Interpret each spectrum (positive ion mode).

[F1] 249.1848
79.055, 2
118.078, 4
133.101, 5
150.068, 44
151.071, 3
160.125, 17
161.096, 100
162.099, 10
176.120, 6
Ion C16H25O2+, likely [M+H]+ of C16H24O2; structure open. (p = 0.86). tR 6.5 min.
Assigned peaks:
- 133.101: C10H13+
- 150.068: C9H10O2+•
- 160.125: C12H16+•
- 161.096: C11H13O+

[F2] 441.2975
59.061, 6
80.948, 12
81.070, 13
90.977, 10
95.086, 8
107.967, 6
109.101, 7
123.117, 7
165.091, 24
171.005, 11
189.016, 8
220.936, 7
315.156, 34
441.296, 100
Tentatively Diisononyl phthalate, CC(C)CCCCCCOC(=O)c1ccccc1C(=O)OCCCCCCC(C)C or a related isomer (C26H42O4, [M+Na]+). Class: Benzene and substituted derivatives. (p = 0.56). tR 6.6 min.
Assigned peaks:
- 81.070: C6H9+
- 95.086: C7H11+
- 109.101: C8H13+
- 165.091: C10H13O2+
- 189.016: C8H6NaO4+
- 315.156: C17H24NaO4+
- 441.296: C26H42NaO4+ precursor
Ranked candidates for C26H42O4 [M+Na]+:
- Diisononyl phthalate, CC(C)CCCCCCOC(=O)c1ccccc1C(=O)OCCCCCCC(C)C (0.56)
- none of these (0.44)

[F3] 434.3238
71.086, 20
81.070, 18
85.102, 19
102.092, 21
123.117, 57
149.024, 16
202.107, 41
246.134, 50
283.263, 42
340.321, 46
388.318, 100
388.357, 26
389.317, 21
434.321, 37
By mass alone: 102.092 C5H12NO+, 85.102 C6H13+, 81.070 C6H9+, 71.086 C5H11+. tR 6.6 min.

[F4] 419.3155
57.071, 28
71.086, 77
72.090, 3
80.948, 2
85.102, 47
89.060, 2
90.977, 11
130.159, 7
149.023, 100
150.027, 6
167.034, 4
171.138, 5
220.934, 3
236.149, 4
Formula candidates: C26H43O4+ (62% of fragment height). If right, neutral C26H42O4, [M+H]+. If C26H43O4+: peaks explained: 171.138 C10H19O2+, 149.023 C8H5O3+, 85.102 C6H13+, 71.086 C5H11+, 57.071 C4H9+. tR 6.6 min.

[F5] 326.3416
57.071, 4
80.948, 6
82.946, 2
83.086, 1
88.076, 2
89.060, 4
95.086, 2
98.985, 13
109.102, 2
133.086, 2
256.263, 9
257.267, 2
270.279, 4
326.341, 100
Ion formula probably C21H44NO+. This scan alone may not settle the call. tR 6.6 min.

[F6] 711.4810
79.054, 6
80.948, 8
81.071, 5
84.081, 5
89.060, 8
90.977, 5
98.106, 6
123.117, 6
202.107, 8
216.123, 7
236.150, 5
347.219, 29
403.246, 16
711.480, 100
By mass alone: 89.060 C4H9O2+, 84.081 C5H10N+, 81.071 C6H9+, 79.054 C6H7+. Formula candidates: C38H67N2O10+ (78% of fragment height). tR 6.6 min.

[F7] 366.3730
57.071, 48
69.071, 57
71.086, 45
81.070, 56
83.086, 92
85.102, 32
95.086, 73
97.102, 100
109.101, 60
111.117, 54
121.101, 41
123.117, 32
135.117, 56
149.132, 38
Ion C24H48NO+, likely [M+H]+ of C24H47NO; structure open. Class: Fatty Acyls. (p = 0.93). tR 6.6 min.
Assigned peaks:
- 57.071: C4H9+
- 69.071: C5H9+
- 71.086: C5H11+
- 81.070: C6H9+
- 83.086: C6H11+
- 85.102: C6H13+
- 95.086: C7H11+
- 97.102: C7H13+
- 109.101: C8H13+
- 111.117: C8H15+
- 121.101: C9H13+
- 135.117: C10H15+
- 149.132: C11H17+

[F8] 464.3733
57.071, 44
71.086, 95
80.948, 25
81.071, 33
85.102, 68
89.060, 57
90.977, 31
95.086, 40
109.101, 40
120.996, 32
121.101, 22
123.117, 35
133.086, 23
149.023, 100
Ion formula probably C28H50NO4+. (p = 0.56). tR 6.7 min.
Assigned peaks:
- 57.071: C4H9+
- 71.086: C5H11+
- 81.071: C6H9+
- 85.102: C6H13+
- 95.086: C7H11+
- 109.101: C8H13+
- 121.101: C9H13+
- 149.023: C8H5O3+

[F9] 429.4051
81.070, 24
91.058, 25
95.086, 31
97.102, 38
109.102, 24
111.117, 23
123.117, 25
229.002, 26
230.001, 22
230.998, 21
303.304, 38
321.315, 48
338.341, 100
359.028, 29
Ion formula probably C25H53N2O3+. This scan alone may not settle the call. (p = 0.76). tR 6.7 min.
Assigned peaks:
- 81.070: C6H9+
- 95.086: C7H11+
- 97.102: C7H13+
- 109.102: C8H13+
- 111.117: C8H15+
- 321.315: C22H41O+
- 338.341: C22H44NO+

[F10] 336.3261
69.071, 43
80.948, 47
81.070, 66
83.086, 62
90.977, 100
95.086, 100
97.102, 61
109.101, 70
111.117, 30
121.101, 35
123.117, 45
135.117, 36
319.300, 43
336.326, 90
Ion formula probably C22H42NO+. (p = 0.72). tR 6.7 min.
Assigned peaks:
- 69.071: C5H9+
- 81.070: C6H9+
- 83.086: C6H11+
- 95.086: C7H11+
- 97.102: C7H13+
- 109.101: C8H13+
- 111.117: C8H15+
- 121.101: C9H13+
- 135.117: C10H15+
- 319.300: C22H39O+
- 336.326: C22H42NO+ precursor

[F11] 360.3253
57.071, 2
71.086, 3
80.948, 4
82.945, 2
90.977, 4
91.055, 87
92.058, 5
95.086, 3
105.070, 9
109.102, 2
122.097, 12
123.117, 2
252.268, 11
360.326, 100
Ion C24H42NO+, likely [M+H]+ of C24H41NO; structure open. (p = 0.71). tR 6.7 min.
Assigned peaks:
- 91.055: C7H7+
- 105.070: C8H9+
- 122.097: C8H12N+
- 252.268: C17H34N+
- 360.326: C24H42NO+ precursor

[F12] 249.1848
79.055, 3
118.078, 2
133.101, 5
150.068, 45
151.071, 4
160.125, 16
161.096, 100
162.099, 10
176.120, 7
Ion C16H25O2+, likely [M+H]+ of C16H24O2; structure open. (p = 0.86). tR 6.7 min.
Assigned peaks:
- 133.101: C10H13+
- 150.068: C9H10O2+•
- 160.125: C12H16+•
- 161.096: C11H13O+

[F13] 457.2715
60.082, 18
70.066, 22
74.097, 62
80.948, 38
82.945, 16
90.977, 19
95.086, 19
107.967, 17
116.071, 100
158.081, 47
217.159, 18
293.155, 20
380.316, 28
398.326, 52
By mass alone: 116.071 C5H10NO2+, 95.086 C7H11+, 74.097 C4H12N+, 70.066 C4H8N+, 60.082 C3H10N+. tR 6.7 min.

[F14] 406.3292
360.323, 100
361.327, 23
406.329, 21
Ion C23H45NNaO3+, likely [M+Na]+ of C23H45NO3; structure open. (p = 0.71). tR 6.8 min.
Assigned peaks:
- 360.323: C22H43NNaO+
- 406.329: C23H45NNaO3+ precursor
Ranked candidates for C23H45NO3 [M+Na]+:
- Serinolamide A, CCCCCCCCCCCCCC=CCCC(=O)N(C)C(CO)COC (0.26)
- none of these (0.74)

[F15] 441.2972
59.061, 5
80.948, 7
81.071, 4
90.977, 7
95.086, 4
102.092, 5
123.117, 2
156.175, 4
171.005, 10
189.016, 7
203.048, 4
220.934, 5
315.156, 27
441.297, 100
Tentatively Diisononyl phthalate, CC(C)CCCCCCOC(=O)c1ccccc1C(=O)OCCCCCCC(C)C or a related isomer (C26H42O4, [M+Na]+). Class: Benzene and substituted derivatives. (p = 0.56). tR 6.8 min.
Assigned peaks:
- 81.071: C6H9+
- 95.086: C7H11+
- 189.016: C8H6NaO4+
- 315.156: C17H24NaO4+
- 441.297: C26H42NaO4+ precursor
Ranked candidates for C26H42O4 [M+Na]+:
- Diisononyl phthalate, CC(C)CCCCCCOC(=O)c1ccccc1C(=O)OCCCCCCC(C)C (0.36)
- bis(4,6-dimethylheptyl) benzene-1,2-dicarboxylate, CC(C)CC(C)CCCOC(=O)c1ccccc1C(=O)OCCCC(C)CC(C)C (0.07)
- Bis(3,5,5-trimethylhexyl) phthalate, CC(CCOC(=O)c1ccccc1C(=O)OCCC(C)CC(C)(C)C)CC(C)(C)C (0.05)
- CCCCC(C)CCCOC(=O)c1ccccc1C(=O)OCCCCCCC(C)C (0.04)
- none of these (0.48)

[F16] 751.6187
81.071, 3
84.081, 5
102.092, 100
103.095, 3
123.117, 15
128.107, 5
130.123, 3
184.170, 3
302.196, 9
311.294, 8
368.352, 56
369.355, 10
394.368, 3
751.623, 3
By mass alone: 128.107 C7H14NO+, 102.092 C5H12NO+, 84.081 C5H10N+. Formula candidates: C44H83N2O7+ (87% of fragment height). tR 6.8 min.

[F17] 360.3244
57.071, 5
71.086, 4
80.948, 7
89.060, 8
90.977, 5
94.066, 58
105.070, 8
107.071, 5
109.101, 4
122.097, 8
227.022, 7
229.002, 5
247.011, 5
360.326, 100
Ion formula probably C22H43NNaO+. Another ion of the same compound would help confirm this. (p = 0.58). tR 6.9 min.
Assigned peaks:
- 57.071: C4H9+
- 71.086: C5H11+
- 94.066: C6H8N+
- 105.070: C8H9+
- 109.101: C8H13+
- 122.097: C8H12N+
- 360.326: C22H43NNaO+ precursor

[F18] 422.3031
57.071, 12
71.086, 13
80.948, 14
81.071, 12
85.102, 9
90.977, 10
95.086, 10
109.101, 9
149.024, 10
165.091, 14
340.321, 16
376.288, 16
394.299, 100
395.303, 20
Ion formula probably C23H45KNO3+. Another ion of the same compound would help confirm this. Some main peaks are unassigned, so the spectrum may be mixed. tR 6.9 min.

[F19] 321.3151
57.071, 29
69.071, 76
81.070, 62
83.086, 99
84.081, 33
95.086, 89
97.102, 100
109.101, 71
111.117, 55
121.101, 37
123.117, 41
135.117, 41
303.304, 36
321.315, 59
By mass alone: 135.117 C10H15+, 121.101 C9H13+, 111.117 C8H15+, 109.101 C8H13+, 97.102 C7H13+, 95.086 C7H11+, 84.081 C5H10N+, 83.086 C6H11+, 81.070 C6H9+, 69.071 C5H9+, 57.071 C4H9+. tR 6.9 min.

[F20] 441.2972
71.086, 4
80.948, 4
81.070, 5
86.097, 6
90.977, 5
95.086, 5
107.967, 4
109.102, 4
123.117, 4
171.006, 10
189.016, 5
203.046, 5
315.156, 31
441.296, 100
By mass alone: 109.102 C8H13+, 95.086 C7H11+, 86.097 C5H12N+, 81.070 C6H9+, 71.086 C5H11+. tR 6.9 min.

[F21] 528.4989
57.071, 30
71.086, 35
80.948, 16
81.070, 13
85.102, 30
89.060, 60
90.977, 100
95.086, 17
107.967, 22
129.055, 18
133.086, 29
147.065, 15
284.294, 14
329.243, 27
Ion formula probably C32H66NO4+. Another ion of the same compound would help confirm this. (p = 0.70). tR 7.0 min.
Assigned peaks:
- 57.071: C4H9+
- 71.086: C5H11+
- 81.070: C6H9+
- 85.102: C6H13+
- 95.086: C7H11+
- 129.055: C6H9O3+
- 147.065: C6H11O4+
- 284.294: C18H38NO+

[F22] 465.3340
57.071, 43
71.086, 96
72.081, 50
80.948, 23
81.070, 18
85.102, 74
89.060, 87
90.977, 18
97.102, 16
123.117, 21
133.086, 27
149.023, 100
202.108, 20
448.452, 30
By mass alone: 97.102 C7H13+, 89.060 C4H9O2+, 85.102 C6H13+, 81.070 C6H9+, 72.081 C4H10N+, 71.086 C5H11+, 57.071 C4H9+. tR 7.0 min.

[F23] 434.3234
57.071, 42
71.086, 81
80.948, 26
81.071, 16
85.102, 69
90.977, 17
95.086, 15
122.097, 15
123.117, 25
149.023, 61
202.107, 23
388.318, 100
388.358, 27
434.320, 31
Precursor loses CH2O2 to 388.318. By mass alone: 122.097 C8H12N+, 95.086 C7H11+, 85.102 C6H13+, 81.071 C6H9+, 71.086 C5H11+, 57.071 C4H9+. tR 7.0 min.

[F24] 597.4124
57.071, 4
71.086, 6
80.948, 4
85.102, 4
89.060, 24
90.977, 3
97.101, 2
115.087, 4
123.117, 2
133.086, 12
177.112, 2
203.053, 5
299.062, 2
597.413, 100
Ion formula probably C35H58NaO6+. (p = 0.62). tR 7.0 min.
Assigned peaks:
- 57.071: C4H9+
- 71.086: C5H11+
- 85.102: C6H13+
- 97.101: C7H13+
- 203.053: C6H12NaO6+
- 597.413: C35H58NaO6+ precursor
Ranked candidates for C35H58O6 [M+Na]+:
- Clerosterol glucoside, C=C(C)C(CC)CCC(C)C1CCC2C3CC=C4CC(OC5OC(CO)C(O)C(O)C5O)CCC4(C)C3CCC12C (0.15)
- none of these (0.85)

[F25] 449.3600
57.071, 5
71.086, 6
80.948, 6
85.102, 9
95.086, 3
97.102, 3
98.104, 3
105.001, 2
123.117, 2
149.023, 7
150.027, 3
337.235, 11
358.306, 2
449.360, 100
Ion formula probably C26H50NaO4+. (p = 0.65). tR 7.1 min.
Assigned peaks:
- 57.071: C4H9+
- 71.086: C5H11+
- 85.102: C6H13+
- 95.086: C7H11+
- 97.102: C7H13+
- 337.235: C18H34NaO4+
- 449.360: C26H50NaO4+ precursor
Ranked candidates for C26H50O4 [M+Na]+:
- bis (2ethylhexyl) sebacate, CCCCC(CC)COC(=O)CCCCCCCCC(=O)OCC(CC)CCCC (0.08)
- bis(6-methylheptyl) decanedioate, CC(C)CCCCCOC(=O)CCCCCCCCC(=O)OCCCCCC(C)C (0.06)
- Dioctyl sebacate, CCCCCCCCOC(=O)CCCCCCCCC(=O)OCCCCCCCC (0.05)
- none of these (0.81)

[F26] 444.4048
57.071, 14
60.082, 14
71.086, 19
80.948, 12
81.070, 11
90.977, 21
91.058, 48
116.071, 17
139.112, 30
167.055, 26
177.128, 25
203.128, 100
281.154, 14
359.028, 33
Ion formula probably C26H54NO4+. Class: Fatty Acyls. This scan alone may not settle the call. (p = 0.71). tR 7.1 min.
Assigned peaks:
- 57.071: C4H9+
- 71.086: C5H11+
- 81.070: C6H9+
- 139.112: C9H15O+
- 177.128: C12H17O+
- 203.128: C10H19O4+
Ranked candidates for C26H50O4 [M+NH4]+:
- Dioctyl sebacate, CCCCCCCCOC(=O)CCCCCCCCC(=O)OCCCCCCCC (0.22)
- none of these (0.78)

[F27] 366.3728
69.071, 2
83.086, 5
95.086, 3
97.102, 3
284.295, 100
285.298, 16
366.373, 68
Tentatively N-cyclohexyloctadecanamide, CCCCCCCCCCCCCCCCCC(=O)NC1CCCCC1 or a related isomer (C24H47NO, [M+H]+). (p = 0.64). tR 7.1 min.
Assigned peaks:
- 83.086: C6H11+
- 284.295: C18H38NO+
- 366.373: C24H48NO+ precursor
Ranked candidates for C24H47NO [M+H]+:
- N-cyclohexyloctadecanamide, CCCCCCCCCCCCCCCCCC(=O)NC1CCCCC1 (0.64)
- none of these (0.36)

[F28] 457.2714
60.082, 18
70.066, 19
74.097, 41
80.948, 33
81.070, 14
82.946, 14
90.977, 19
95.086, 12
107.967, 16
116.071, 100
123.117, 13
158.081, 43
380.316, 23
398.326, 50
By mass alone: 116.071 C5H10NO2+, 95.086 C7H11+, 81.070 C6H9+, 74.097 C4H12N+, 70.066 C4H8N+, 60.082 C3H10N+. tR 7.1 min.

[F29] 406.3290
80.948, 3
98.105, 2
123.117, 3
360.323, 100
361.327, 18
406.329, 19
Ion formula probably C23H45NNaO3+. This scan alone may not settle the call. (p = 0.75). tR 7.1 min.
Assigned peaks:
- 360.323: C22H43NNaO+
- 406.329: C23H45NNaO3+ precursor
Ranked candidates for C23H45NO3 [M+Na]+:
- Serinolamide A, CCCCCCCCCCCCCC=CCCC(=O)N(C)C(CO)COC (0.19)
- 11-(dodecanoylamino)undecanoic acid, CCCCCCCCCCCC(=O)NCCCCCCCCCCC(=O)O (0.03)
- none of these (0.78)

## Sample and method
Organism: Mus musculus
Mass spectrometer: Q Exactive Plus
This injection: material: cells; treatment: acetamiprid; strain: Neuro-2a
Dataset: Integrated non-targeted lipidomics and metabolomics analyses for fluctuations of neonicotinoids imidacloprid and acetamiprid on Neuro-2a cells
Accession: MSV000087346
